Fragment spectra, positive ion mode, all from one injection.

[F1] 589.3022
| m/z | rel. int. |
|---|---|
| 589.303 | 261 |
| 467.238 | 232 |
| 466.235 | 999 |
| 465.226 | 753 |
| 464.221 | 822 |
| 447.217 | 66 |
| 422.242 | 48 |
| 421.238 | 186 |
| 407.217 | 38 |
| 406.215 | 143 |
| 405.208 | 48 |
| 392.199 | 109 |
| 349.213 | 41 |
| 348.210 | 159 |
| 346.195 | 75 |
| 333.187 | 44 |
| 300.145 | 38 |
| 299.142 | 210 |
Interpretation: C33H41N4O6+; most likely C33H40N4O6 as [M+H]+. No structure assigned. Confidence 0.87. Eluted at 291 s.
Ranked candidates for C33H40N4O6 [M+H]+: CC=C1C(=CC2=NC(=Cc3[nH]c(CC4NC(=O)C(CC)=C4C)c(C)c3CCC(=O)O)C(CCC(=O)O)=C2C)NC(=O)C1C (in silico), p=13%; none of these, p=87%
Fragment ions: m/z 589.303 C33H41N4O6+ precursor; m/z 466.235 C26H32N3O5+; m/z 465.226 C28H33O6+; m/z 447.217 C28H31O5+; m/z 406.215 C24H28N3O3+; m/z 392.199 C23H26N3O3+; m/z 348.210 C22H26N3O+; m/z 346.195 C22H24N3O+; m/z 333.187 C23H25O2+

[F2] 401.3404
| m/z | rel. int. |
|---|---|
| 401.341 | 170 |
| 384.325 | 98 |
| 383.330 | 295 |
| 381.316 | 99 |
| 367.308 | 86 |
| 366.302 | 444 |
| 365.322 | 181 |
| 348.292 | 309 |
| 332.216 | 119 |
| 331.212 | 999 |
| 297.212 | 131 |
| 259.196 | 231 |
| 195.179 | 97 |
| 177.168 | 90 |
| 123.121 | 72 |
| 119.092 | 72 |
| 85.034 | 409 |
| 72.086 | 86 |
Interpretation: Ion formula C22H45N2O4+; adduct and structure open. This scan alone may not settle the call. Some main peaks are unassigned, so the spectrum may be mixed. Eluted at 291 s.

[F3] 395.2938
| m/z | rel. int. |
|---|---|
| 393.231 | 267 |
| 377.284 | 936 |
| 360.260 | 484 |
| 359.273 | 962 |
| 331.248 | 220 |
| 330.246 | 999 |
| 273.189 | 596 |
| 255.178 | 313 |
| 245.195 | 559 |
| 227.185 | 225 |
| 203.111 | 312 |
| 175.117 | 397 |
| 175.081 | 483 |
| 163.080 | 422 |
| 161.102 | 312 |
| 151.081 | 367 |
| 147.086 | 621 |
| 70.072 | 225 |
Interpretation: Ion formula probably C22H39N2O4+. This scan alone may not settle the call. Some main peaks are unassigned, so the spectrum may be mixed. Eluted at 296 s.

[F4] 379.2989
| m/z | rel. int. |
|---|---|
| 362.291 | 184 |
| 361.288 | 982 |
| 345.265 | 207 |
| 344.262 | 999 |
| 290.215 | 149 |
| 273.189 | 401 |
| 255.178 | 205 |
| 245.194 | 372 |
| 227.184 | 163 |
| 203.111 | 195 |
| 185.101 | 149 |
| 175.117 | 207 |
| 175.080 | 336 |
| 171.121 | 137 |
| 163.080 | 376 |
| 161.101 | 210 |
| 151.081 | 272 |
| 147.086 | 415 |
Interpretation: Ion formula probably C22H39N2O3+. This scan alone may not settle the call. Some main peaks are unassigned, so the spectrum may be mixed. Eluted at 301 s.

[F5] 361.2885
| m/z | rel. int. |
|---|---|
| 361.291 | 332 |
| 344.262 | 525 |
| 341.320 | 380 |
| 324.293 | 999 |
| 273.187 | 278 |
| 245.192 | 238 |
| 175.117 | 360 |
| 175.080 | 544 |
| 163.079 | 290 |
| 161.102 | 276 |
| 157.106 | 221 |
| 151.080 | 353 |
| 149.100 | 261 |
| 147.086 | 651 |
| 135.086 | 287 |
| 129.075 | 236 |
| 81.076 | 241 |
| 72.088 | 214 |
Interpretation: Precursor loses NH3 to 344.262. No confident formula. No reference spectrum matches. Eluted at 305 s.

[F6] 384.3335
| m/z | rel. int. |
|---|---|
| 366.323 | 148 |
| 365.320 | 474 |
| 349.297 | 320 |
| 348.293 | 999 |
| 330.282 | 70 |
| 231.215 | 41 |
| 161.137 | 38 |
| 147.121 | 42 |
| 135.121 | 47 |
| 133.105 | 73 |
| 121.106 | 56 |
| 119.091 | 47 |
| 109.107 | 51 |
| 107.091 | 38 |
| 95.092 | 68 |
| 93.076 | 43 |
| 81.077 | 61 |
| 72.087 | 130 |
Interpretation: No confident formula. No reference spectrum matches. Eluted at 305 s.

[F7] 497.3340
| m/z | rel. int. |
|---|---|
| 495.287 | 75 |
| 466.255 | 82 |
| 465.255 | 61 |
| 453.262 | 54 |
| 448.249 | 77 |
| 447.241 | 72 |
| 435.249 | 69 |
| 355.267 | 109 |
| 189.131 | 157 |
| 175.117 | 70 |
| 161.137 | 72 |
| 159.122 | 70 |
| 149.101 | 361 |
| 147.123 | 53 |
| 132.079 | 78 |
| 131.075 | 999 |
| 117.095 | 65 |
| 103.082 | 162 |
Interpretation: Ion formula probably C24H49O10+. This ion alone may not settle the call. Some main peaks are unassigned, so the spectrum may be mixed. Eluted at 309 s.

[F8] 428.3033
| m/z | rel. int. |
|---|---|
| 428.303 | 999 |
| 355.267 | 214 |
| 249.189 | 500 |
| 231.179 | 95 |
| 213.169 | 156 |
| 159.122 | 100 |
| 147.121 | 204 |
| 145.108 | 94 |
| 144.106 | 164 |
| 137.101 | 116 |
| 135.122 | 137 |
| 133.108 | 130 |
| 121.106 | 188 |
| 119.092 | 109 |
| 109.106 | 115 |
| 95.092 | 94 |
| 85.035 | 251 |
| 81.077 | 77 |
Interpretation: Ion formula probably C23H42NO6+. This scan alone may not settle the call. Eluted at 309 s.

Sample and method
Organism: Mus musculus
MS platform: impact
Study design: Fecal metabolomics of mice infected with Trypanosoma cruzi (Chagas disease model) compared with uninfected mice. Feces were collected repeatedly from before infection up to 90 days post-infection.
Infection phase: post
Latitude and longitude as deposited: 32.84 N, 117.26 W
Health: Chagas disease (infected)
Treatment: Trypanosoma cruzi infection (CL+Luc)
Extract: 50% methanol
Method: LC-MS C18 positive ESI, maXis Impact
Material: feces
Time: day 17 post-infection
